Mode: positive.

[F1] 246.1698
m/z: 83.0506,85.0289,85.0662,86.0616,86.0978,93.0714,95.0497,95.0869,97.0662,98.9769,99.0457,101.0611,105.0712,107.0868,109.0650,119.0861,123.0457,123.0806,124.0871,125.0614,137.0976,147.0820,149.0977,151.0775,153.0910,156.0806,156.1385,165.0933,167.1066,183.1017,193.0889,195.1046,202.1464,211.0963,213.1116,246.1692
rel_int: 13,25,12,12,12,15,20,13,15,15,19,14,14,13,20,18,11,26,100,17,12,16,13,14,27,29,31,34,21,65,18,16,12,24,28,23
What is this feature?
Ion formula probably C12H24NO4+. Elutes at 1.7 min.

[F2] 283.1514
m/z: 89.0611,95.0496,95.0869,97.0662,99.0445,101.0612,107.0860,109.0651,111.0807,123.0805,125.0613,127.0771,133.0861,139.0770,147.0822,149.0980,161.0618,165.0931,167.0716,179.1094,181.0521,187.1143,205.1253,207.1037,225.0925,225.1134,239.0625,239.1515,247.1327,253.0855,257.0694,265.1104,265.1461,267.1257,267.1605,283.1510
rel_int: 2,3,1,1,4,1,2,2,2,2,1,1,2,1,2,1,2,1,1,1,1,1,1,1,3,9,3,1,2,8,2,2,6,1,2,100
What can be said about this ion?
Ion formula probably C13H24NaO5+. This scan alone may not settle the call. Elutes at 1.7 min.

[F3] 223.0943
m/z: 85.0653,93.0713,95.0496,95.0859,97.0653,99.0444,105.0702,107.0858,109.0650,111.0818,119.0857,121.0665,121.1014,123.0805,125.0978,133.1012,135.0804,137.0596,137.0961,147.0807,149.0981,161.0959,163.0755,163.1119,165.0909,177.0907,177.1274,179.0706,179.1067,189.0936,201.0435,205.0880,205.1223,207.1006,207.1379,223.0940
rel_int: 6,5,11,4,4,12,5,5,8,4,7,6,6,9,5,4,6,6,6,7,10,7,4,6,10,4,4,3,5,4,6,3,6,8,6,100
ion: C5H9O+,-,C6H7O+,C7H11+,C6H9O+,C5H7O2+,C8H9+,C8H11+,C7H9O+,-,C9H11+,-,-,-,-,-,-,C8H9O2+ (C2H7NaO2 lost),C9H13O+ (CH3NaO3 lost),C10H11O+ (H5NaO3 lost),-,-,C10H11O2+ (H5NaO2 lost),-,C10H13O2+ (H3NaO2 lost),-,-,-,-,-,-,-,-,-,-,C10H16NaO4+ precursor
Identity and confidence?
C10H16NaO4+; most likely C10H16O4 as [M+Na]+. No structure assigned. Confidence 0.88. Elutes at 1.7 min.

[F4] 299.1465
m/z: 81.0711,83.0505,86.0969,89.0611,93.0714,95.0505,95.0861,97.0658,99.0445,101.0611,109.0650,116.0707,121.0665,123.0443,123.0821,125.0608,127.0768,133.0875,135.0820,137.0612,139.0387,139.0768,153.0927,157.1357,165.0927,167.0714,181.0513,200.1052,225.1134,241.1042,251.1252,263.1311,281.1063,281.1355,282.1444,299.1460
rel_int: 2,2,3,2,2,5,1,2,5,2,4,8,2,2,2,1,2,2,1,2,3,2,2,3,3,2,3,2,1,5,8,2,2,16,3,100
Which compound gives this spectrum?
Losses from the precursor: H2O to 281.1355. By mass alone: 116.0707 C5H10NO2+, 109.0650 C7H9O+, 99.0445 C5H7O2+, 95.0861 C7H11+, 86.0969 C5H12N+. Possible markers: 86.0969 (leucine or isoleucine immonium). Elutes at 1.7 min.

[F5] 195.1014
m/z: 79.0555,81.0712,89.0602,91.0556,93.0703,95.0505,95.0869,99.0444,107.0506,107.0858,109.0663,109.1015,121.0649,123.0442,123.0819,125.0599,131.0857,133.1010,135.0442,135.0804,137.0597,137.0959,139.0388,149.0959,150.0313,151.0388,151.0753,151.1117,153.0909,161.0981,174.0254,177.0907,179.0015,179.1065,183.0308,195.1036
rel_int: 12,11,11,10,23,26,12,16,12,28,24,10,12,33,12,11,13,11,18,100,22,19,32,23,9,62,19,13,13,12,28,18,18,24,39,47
ion: -,-,-,-,C7H9+,-,-,C5H7O2+ (C6H8O lost),-,C8H11+ (C3H4O3 lost),-,C8H13+ (C3H2O3 lost),C8H9O+ (C3H6O2 lost),C7H7O2+ (C4H8O lost),-,C7H9O2+ (C4H6O lost),C10H11+ (CH2O2 + H2O lost),-,C8H7O2+ (C3H8O lost),-,C8H9O2+ (C3H6O lost),C9H13O+ (C2H2O2 lost),C7H7O3+ (C4H8 lost),-,-,C8H7O3+ (C3H8 lost),C9H11O2+ (C2H4O lost),C10H15O+ (CO2 lost),-,-,-,C11H13O2+ (H2O lost),-,-,-,C11H15O3+ precursor
Annotation?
C11H15O3+; most likely C11H14O3 as [M+H]+. No structure assigned. Confidence 0.87. Elutes at 1.7 min.

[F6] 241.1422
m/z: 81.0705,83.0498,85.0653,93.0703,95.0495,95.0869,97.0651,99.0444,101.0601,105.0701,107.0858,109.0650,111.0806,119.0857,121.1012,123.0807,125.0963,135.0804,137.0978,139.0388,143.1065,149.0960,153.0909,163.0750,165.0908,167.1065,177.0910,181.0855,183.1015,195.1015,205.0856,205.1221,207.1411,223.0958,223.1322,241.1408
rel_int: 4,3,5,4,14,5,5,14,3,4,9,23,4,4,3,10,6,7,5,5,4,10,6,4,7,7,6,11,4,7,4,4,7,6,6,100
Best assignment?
Losses from the precursor: H2O to 223.1322, 2 H2O to 205.1221, C2H6O to 195.1015. Formula candidates: C13H21O4+ (87% of fragment height). If right, neutral C13H20O4, [M+H]+. Assuming C13H21O4+: fragments: 223.1322 C13H19O3+, 205.1221 C13H17O2+, 195.1015 C11H15O3+, 183.1015 C10H15O3+, 181.0855 C10H13O3+, 177.0910 C11H13O2+, 167.1065 C10H15O2+, 165.0908 C10H13O2+, 163.0750 C10H11O2+, 143.1065 C8H15O2+, 139.0388 C7H7O3+, 119.0857 C9H11+, 111.0806 C7H11O+, 109.0650 C7H9O+, 107.0858 C8H11+, 105.0701 C8H9+, 101.0601 C5H9O2+, 99.0444 C5H7O2+, 97.0651 C6H9O+, 95.0495 C6H7O+, 93.0703 C7H9+, 85.0653 C5H9O+, 83.0498 C5H7O+, 81.0705 C6H9+. Elutes at 1.7 min.

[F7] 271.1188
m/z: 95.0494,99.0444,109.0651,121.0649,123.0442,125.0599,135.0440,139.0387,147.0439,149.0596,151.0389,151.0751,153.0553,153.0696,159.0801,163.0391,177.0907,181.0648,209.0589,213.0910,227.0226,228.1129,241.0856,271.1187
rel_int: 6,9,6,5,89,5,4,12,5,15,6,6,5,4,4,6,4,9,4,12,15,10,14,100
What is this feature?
Losses from the precursor: HNCO to 228.1129. By mass alone: 153.0553 C8H9O3+, 125.0599 C7H9O2+, 123.0442 C7H7O2+, 121.0649 C8H9O+, 109.0651 C7H9O+, 99.0444 C5H7O2+, 95.0494 C6H7O+. Formula candidates: C14H15N4O2+ (77% of fragment height). Elutes at 1.7 min.

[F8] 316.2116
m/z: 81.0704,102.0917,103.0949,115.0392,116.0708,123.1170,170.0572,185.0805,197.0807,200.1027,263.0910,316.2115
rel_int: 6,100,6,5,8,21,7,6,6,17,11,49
ion: C6H9+,C5H12NO+,-,C5H7O3+,C5H10NO2+,C9H15+,-,C9H13O4+,-,-,-,C16H30NO5+ precursor
What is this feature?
C16H30NO5+; most likely C16H29NO5 as [M+H]+. No structure assigned. Confidence 0.85. Elutes at 1.8 min.
Ranked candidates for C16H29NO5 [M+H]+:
- COC(=O)CCC(=O)OCCN1C(C)(C)CC(O)CC1(C)C 0.13
- something else 0.87

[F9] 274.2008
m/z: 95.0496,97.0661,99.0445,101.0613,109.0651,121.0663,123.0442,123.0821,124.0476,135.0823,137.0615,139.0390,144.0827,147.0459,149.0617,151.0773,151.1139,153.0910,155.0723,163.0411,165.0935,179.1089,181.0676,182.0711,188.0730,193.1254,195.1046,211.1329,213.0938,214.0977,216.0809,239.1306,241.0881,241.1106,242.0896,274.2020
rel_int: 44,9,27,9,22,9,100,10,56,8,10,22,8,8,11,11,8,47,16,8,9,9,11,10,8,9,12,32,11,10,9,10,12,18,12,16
ion: C6H7O+,-,C5H7O2+,-,C7H9O+,-,C7H7O2+,-,-,-,-,C7H7O3+,-,-,-,-,-,-,-,-,-,-,-,-,-,-,-,C12H19O3+ (C2H9NO lost),-,-,-,-,-,-,-,C14H28NO4+ precursor
Annotation?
Ion formula probably C14H28NO4+. This scan alone may not settle the call. Confidence 0.83. Elutes at 1.8 min.

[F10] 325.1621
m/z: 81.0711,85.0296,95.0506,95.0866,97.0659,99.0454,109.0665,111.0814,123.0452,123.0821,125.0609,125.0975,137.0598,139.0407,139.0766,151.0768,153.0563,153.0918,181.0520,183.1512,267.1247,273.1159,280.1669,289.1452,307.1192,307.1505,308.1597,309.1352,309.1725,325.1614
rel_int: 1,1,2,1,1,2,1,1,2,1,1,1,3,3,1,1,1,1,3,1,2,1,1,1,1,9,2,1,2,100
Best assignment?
C15H26NaO6+; most likely C15H26O6 as [M+Na]+. No structure assigned. Elutes at 1.8 min.

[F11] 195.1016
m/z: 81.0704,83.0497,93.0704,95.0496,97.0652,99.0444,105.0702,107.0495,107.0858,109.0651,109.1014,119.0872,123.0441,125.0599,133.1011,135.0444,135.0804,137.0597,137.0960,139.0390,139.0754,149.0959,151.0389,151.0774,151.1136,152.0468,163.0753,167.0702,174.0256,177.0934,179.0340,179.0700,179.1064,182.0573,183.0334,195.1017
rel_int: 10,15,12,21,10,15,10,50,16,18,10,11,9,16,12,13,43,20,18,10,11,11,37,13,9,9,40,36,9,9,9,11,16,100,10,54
ion: C6H9+,C5H7O+,C7H9+,C6H7O+,C6H9O+ (C5H6O2 lost),C5H7O2+ (C6H8O lost),C8H9+ (C3H6O3 lost),C7H7O+ (C4H8O2 lost),C8H11+ (C3H4O3 lost),C7H9O+ (C4H6O2 lost),C8H13+ (C3H2O3 lost),-,C7H7O2+ (C4H8O lost),C7H9O2+ (C4H6O lost),-,C8H7O2+ (C3H8O lost),-,C8H9O2+ (C3H6O lost),C9H13O+ (C2H2O2 lost),C7H7O3+ (C4H8 lost),C8H11O2+ (C3H4O lost),-,C8H7O3+ (C3H8 lost),-,-,-,C10H11O2+ (CH4O lost),C9H11O3+ (C2H4 lost),-,-,-,C10H11O3+ (CH4 lost),-,-,-,C11H15O3+ precursor
What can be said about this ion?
Ion formula C11H15O3+; adduct and structure open. Confidence 1.00. Elutes at 1.8 min.

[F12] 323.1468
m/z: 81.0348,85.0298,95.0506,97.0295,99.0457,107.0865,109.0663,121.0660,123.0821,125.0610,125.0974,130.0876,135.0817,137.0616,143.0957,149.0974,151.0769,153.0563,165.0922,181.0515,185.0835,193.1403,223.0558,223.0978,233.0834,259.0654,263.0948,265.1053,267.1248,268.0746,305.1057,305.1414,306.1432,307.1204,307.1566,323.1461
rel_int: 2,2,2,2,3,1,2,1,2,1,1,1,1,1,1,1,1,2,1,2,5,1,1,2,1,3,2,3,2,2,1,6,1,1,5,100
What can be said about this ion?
Ion formula probably C15H24NaO6+. This scan alone may not settle the call. Elutes at 1.8 min.

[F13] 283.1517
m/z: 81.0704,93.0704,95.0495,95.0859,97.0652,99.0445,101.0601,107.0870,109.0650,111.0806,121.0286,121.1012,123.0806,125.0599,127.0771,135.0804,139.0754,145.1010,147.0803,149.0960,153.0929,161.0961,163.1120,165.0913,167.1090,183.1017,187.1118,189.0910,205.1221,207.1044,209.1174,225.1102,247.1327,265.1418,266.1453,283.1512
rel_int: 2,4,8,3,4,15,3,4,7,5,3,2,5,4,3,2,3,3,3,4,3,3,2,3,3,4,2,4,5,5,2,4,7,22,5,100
ion: C6H9+,C7H9+,C6H7O+,C7H11+,C6H9O+,C5H7O2+,C5H9O2+,-,C7H9O+,C7H11O+,C7H5O2+,-,-,C7H9O2+,-,-,C8H11O2+,C11H13+,C10H11O+,-,-,C11H13O+,C11H15O+,C10H13O2+,-,C10H15O3+,C13H15O+ (H9NaO4 lost),-,C13H17O2+ (H7NaO3 lost),-,C12H17O3+ (CH7NaO2 lost),C10H18NaO4+ (C3H6O lost),-,C13H22NaO4+ (H2O lost),-,C13H24NaO5+ precursor
Best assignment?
C13H24NaO5+; most likely C13H24O5 as [M+Na]+. No structure assigned. This scan alone may not settle the call. Confidence 0.71. Elutes at 1.9 min.

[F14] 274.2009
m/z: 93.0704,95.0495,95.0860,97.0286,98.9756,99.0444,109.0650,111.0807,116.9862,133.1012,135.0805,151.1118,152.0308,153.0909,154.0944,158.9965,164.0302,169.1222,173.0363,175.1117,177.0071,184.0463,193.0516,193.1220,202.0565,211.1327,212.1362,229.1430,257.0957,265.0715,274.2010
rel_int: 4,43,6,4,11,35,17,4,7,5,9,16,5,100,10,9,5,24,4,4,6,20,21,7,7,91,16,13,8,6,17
ion: C7H9+,C6H7O+,C7H11+,C5H5O2+,-,C5H7O2+,C7H9O+,C7H11O+,-,-,-,-,-,-,-,-,-,C10H17O2+,-,C12H15O+ (C2H13NO3 lost),-,-,-,C12H17O2+ (C2H11NO2 lost),-,C12H19O3+ (C2H9NO lost),-,C12H21O4+ (C2H7N lost),-,-,C14H28NO4+ precursor
Best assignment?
C14H28NO4+; most likely C14H24O4 as [M+NH4]+. No structure assigned. Confidence 0.85. Elutes at 1.9 min.

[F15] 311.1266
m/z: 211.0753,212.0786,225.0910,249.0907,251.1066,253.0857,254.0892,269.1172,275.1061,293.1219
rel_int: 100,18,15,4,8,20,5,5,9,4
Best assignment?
Formula candidates: C11H23N2O6S+ (89% of fragment height); C19H19O4+ (78% of fragment height). If right, neutral C11H22N2O6S, [M+H]+. Assuming C11H23N2O6S+: main product ions: 275.1061 C11H19N2O4S+, 269.1172 C9H21N2O5S+, 253.0857 C8H17N2O5S+, 251.1066 C9H19N2O4S+, 249.0907 C9H17N2O4S+, 225.0910 C7H17N2O4S+, 211.0753 C6H15N2O4S+. Elutes at 2.0 min.

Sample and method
Study organism: Bike
Mass spectrometer: Q Exactive
Preparation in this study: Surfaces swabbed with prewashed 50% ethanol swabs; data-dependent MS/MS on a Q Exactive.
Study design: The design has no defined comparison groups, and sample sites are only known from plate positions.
Extract: 50% ethanol swab
Material: swab of bike, helmet or lock surface
Setting: bike and helmet surfaces
Study: Wide MS Course Human Habitat Group 1
